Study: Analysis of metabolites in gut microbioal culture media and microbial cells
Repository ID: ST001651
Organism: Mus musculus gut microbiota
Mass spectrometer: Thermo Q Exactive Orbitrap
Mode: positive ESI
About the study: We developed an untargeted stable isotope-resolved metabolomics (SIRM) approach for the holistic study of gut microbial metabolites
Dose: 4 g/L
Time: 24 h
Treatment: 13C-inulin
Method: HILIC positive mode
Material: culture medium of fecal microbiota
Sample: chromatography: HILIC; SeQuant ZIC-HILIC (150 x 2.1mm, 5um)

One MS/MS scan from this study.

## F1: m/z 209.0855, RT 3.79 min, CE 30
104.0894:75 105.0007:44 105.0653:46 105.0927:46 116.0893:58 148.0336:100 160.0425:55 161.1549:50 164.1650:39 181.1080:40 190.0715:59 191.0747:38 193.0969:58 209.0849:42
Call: Mass differences fit H2O to 191.0747. The spectrum may be mixed.
